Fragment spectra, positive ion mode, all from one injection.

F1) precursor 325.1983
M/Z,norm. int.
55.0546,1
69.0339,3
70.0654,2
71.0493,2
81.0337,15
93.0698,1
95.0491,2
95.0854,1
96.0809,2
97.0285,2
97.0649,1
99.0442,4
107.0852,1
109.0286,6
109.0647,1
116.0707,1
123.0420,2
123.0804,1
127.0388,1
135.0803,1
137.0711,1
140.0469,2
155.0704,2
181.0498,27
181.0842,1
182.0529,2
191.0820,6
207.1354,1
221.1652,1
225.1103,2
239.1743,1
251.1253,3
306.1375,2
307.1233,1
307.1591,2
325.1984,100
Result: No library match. Formula: undetermined. By mass alone: 109.0286 C6H5O2+, 99.0442 C5H7O2+, 97.0285 C5H5O2+, 96.0809 C6H10N+, 95.0491 C6H7O+, 81.0337 C5H5O+, 71.0493 C4H7O+, 70.0654 C4H8N+, 69.0339 C4H5O+. Retention 177 s.

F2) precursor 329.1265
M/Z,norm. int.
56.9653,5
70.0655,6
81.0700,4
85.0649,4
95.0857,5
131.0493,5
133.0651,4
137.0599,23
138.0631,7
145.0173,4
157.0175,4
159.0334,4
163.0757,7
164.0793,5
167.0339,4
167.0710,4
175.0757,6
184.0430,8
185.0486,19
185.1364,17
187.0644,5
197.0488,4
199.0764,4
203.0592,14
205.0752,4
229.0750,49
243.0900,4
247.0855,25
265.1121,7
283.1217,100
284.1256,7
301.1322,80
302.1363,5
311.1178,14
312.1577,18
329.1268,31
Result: Likely metal adduct ion. Estimated probability 0.79. Retention 183 s.

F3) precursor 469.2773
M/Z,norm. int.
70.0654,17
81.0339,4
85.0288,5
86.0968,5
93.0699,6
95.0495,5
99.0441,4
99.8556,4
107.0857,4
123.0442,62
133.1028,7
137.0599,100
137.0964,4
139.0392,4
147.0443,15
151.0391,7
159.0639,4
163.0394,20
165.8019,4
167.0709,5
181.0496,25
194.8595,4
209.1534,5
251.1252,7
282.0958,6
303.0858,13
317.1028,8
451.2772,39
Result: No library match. Formula: undetermined. By mass alone: 167.0709 C9H11O3+, 123.0442 C7H7O2+, 93.0699 C7H9+, 70.0654 C4H8N+. Possible markers: 70.0654 (proline immonium). Retention 185 s.

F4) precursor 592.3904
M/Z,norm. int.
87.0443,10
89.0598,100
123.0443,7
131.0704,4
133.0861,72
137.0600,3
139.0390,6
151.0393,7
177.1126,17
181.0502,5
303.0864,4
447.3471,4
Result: Likely formula C26H54O13 ([M+NH4]+, ion C26H58NO13+). Likely class: Organooxygen compounds. Estimated probability 0.75. Retention 177 s.
Candidates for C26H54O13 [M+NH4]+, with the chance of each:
  0.43 CCOCCOCCOCCOCCOCCOCCOCCOCCOCCOCCOCCOCCO
  0.05 OCCOCCOCCOCCOCCOCCCCOCCOCCOCCOCCOCCOCCO
  0.52 not listed
Annotated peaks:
  181.0502 C9H9O4+
  177.1126 C8H17O4+
  151.0393 C8H7O3+
  139.0390 C7H7O3+
  131.0704 C6H11O3+
  123.0443 C7H7O2+
  89.0598 C4H9O2+
  87.0443 C4H7O2+

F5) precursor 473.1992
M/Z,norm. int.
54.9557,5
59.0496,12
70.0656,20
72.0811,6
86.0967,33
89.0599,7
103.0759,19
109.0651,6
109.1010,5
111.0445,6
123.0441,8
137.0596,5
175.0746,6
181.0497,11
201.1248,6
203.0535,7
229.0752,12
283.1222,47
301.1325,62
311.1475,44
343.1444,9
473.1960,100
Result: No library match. Formula: undetermined. Precursor loses C6H10O5 to 311.1475. By mass alone: 123.0441 C7H7O2+, 111.0445 C6H7O2+, 109.1010 C8H13+, 109.0651 C7H9O+, 103.0759 C5H11O2+, 89.0599 C4H9O2+, 86.0967 C5H12N+, 72.0811 C4H10N+, 70.0656 C4H8N+, 59.0496 C3H7O+. Possible markers: 86.0967 (leucine or isoleucine immonium), 70.0656 (proline immonium). Retention 182 s.

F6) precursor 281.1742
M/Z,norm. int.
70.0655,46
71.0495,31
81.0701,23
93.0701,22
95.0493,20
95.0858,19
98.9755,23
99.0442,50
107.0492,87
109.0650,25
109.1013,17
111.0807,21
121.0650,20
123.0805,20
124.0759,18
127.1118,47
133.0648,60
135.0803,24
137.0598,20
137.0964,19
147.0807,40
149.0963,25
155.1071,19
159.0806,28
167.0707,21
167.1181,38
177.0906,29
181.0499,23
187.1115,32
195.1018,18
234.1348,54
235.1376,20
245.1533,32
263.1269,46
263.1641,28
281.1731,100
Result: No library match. Formula: undetermined. Precursor loses H2O to 263.1641, 2 H2O to 245.1533. By mass alone: 167.0707 C9H11O3+, 155.1071 C9H15O2+, 149.0963 C10H13O+, 137.0964 C9H13O+, 135.0803 C9H11O+, 127.1118 C8H15O+, 123.0805 C8H11O+, 121.0650 C8H9O+, 111.0807 C7H11O+, 109.1013 C8H13+, 109.0650 C7H9O+, 107.0492 C7H7O+, 99.0442 C5H7O2+, 95.0858 C7H11+, 95.0493 C6H7O+, 93.0701 C7H9+, 81.0701 C6H9+, 71.0495 C4H7O+, 70.0655 C4H8N+. Possible markers: 70.0655 (proline immonium). Retention 184 s.

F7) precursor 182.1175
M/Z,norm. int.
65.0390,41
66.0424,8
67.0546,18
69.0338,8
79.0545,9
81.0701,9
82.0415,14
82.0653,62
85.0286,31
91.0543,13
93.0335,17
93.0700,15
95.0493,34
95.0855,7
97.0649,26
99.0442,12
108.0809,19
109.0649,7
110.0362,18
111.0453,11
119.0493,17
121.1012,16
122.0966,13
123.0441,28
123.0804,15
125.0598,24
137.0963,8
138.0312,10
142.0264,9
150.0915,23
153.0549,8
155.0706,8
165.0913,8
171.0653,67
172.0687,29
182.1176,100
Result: The ion is C10H16NO2+. Estimated probability 0.99. Retention 184 s.
Annotated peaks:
  182.1176 precursor
  165.0913 C10H13O2+ (loss of NH3)
  150.0915 C9H12NO+ (loss of CH4O)
  137.0963 C9H13O+ (loss of CH3NO)
  125.0598 C7H9O2+ (loss of C3H7N)
  123.0804 C8H11O+ (loss of C2H5NO)
  123.0441 C7H7O2+ (loss of C3H9N)
  122.0966 C8H12N+ (loss of C2H4O2)
  119.0493 C8H7O+ (loss of C2H9NO)
  110.0362 C6H6O2+•
  109.0649 C7H9O+ (loss of C3H7NO)
  108.0809 C7H10N+ (loss of C3H6O2)
  99.0442 C5H7O2+ (loss of C5H9N)
  97.0649 C6H9O+ (loss of C4H7NO)
  95.0855 C7H11+ (loss of C3H5NO2)
  95.0493 C6H7O+ (loss of C4H9NO)
  93.0700 C7H9+ (loss of C3H7NO2)
  93.0335 C6H5O+ (loss of C4H11NO)
  91.0543 C7H7+ (loss of C3H9NO2)
  85.0286 C4H5O2+ (loss of C6H11N)
  82.0653 C5H8N+ (loss of C5H8O2)
  81.0701 C6H9+ (loss of C4H7NO2)
  79.0545 C6H7+ (loss of C4H9NO2)
  69.0338 C4H5O+ (loss of C6H11NO)
  67.0546 C5H7+ (loss of C5H9NO2)
  65.0390 C5H5+ (loss of C5H11NO2)

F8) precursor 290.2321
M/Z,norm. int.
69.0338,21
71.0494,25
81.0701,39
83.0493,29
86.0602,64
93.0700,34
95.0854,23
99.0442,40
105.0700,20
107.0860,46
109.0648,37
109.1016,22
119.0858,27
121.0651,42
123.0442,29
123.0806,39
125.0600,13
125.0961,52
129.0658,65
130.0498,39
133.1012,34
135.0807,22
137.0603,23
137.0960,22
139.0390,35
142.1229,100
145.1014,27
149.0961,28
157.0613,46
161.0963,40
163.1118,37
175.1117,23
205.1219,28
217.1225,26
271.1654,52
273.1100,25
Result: Best ion formula, uncertain: C15H32NO4+. A better scan would help confirm this. Estimated probability 0.75. Retention 180 s.
Annotated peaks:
  149.0961 C10H13O+ (loss of C5H19NO3)
  145.1014 C11H13+ (loss of C4H19NO4)
  137.0960 C9H13O+ (loss of C6H19NO3)
  137.0603 C8H9O2+ (loss of C7H23NO2)
  135.0807 C9H11O+ (loss of C6H21NO3)
  125.0600 C7H9O2+ (loss of C8H23NO2)
  123.0806 C8H11O+ (loss of C7H21NO3)
  123.0442 C7H7O2+ (loss of C8H25NO2)
  121.0651 C8H9O+ (loss of C7H23NO3)
  119.0858 C9H11+ (loss of C6H21NO4)
  109.1016 C8H13+ (loss of C7H19NO4)
  109.0648 C7H9O+ (loss of C8H23NO3)
  107.0860 C8H11+ (loss of C7H21NO4)
  105.0700 C8H9+ (loss of C7H23NO4)
  99.0442 C5H7O2+ (loss of C10H25NO2)
  95.0854 C7H11+ (loss of C8H21NO4)
  93.0700 C7H9+ (loss of C8H23NO4)
  83.0493 C5H7O+
  81.0701 C6H9+
  71.0494 C4H7O+
  69.0338 C4H5O+

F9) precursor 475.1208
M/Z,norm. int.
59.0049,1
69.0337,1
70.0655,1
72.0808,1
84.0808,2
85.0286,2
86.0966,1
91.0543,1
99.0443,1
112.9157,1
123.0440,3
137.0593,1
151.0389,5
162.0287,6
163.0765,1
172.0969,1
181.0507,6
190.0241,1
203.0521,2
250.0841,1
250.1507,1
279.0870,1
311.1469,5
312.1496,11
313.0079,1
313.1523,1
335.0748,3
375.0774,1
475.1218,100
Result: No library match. Formula: undetermined. By mass alone: 172.0969 C8H14NO3+, 123.0440 C7H7O2+, 99.0443 C5H7O2+, 91.0543 C7H7+, 86.0966 C5H12N+, 85.0286 C4H5O2+, 84.0808 C5H10N+, 72.0808 C4H10N+, 70.0655 C4H8N+, 69.0337 C4H5O+. Retention 179 s.

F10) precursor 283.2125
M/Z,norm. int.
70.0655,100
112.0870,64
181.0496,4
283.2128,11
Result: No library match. Candidate ion formulas, none certain: C14H27N4O2+ (80% of fragment height). By mass alone: 112.0870 C5H10N3+, 70.0655 C4H8N+. Possible markers: 70.0655 (proline immonium). Retention 178 s.

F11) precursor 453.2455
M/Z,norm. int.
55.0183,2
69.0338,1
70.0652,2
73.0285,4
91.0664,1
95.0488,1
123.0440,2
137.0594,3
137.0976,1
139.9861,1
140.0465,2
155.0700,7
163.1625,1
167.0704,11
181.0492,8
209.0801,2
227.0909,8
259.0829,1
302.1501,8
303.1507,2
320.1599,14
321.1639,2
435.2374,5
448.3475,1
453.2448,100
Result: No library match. Formula: undetermined. By mass alone: 123.0440 C7H7O2+, 73.0285 C3H5O2+, 70.0652 C4H8N+, 69.0338 C4H5O+, 55.0183 C3H3O+. Retention 181 s.

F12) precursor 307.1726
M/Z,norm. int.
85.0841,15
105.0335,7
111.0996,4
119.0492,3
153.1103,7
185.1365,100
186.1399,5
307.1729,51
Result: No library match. Candidate ion formulas, none certain: C18H27O2S+ (65% of fragment height). If C18H27O2S+: fragments: 185.1365 C11H21S+, 105.0335 C7H5O+. Retention 184 s.

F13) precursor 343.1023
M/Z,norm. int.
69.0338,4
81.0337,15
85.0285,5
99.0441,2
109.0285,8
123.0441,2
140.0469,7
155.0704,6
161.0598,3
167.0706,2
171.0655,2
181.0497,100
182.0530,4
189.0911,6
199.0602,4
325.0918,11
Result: Tentatively COc1cc(C(=O)OCC2OC(O)C(O)C(O)C2O)cc(OC)c1O or a related isomer (C15H20O10, [M+H-H2O]+). Likely class: Tannins. Estimated probability 0.52. Retention 180 s.
Candidates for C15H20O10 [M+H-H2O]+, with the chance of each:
  0.41 COc1cc(C(=O)OCC2OC(O)C(O)C(O)C2O)cc(OC)c1O
  0.05 Benzoic acid + 1O, 2MeO, O-Hex, COc1cc(C(=O)OC2OC(CO)C(O)C(O)C2O)cc(OC)c1O
  0.54 not listed
Annotated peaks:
  325.0918 C15H17O8+ (loss of H2O)
  199.0602 C9H11O5+ (loss of C6H8O4)
  189.0911 C12H13O2+ (loss of C3H6O7)
  181.0497 C9H9O4+ (loss of C6H10O5)
  155.0704 C8H11O3+ (loss of C7H8O6)
  109.0285 C6H5O2+
  85.0285 C4H5O2+
  81.0337 C5H5O+
  69.0338 C4H5O+

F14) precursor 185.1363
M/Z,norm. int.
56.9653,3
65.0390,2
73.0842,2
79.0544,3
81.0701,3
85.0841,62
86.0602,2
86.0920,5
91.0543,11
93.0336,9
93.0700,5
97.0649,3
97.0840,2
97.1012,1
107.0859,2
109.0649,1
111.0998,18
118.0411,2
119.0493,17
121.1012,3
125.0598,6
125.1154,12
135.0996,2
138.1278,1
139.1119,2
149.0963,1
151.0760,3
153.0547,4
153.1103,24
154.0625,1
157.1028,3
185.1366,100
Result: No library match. Formula: undetermined. Precursor loses CH4O to 153.1103, C2H4O2 to 125.1154. Retention 184 s.

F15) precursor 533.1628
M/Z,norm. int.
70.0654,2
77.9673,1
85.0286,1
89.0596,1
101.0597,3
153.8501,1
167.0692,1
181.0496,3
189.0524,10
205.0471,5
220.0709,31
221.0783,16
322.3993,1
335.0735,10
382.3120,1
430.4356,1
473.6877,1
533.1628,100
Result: Likely formula C24H30O12 ([M+Na]+, ion C24H30NaO12+). Estimated probability 0.87. Retention 179 s.
Annotated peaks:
  533.1628 precursor
  335.0735 C14H16NaO8+ (loss of C10H14O4)
  221.0783 C10H14NaO4+
  220.0709 C10H13NaO4+•
  205.0471 C9H10NaO4+
  189.0524 C9H10NaO3+
  181.0496 C9H9O4+
  101.0597 C5H9O2+
  89.0596 C4H9O2+
  85.0286 C4H5O2+

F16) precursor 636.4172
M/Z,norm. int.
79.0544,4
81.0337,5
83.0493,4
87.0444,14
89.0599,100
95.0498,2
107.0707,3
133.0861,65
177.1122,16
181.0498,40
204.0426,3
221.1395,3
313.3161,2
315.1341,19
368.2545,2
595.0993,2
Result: Best ion formula, uncertain: C28H62NO14+. Estimated probability 0.54. Retention 182 s.
Candidates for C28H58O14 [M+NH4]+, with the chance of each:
  0.14 OCCOCCOCCOCCOCCOCCOCCCCOCCOCCOCCOCCOCCOCCO (in silico)
  0.86 not listed
Annotated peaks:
  181.0498 C9H9O4+
  177.1122 C8H17O4+
  89.0599 C4H9O2+
  87.0444 C4H7O2+
  83.0493 C5H7O+
  81.0337 C5H5O+
  79.0544 C6H7+

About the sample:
Species: Homo sapiens
Mass spectrometer: Q Exactive
This injection: material: feces; swab type: S3; extract: 90% methanol; method: C18 RP-UHPLC Q Exactive positive
Title: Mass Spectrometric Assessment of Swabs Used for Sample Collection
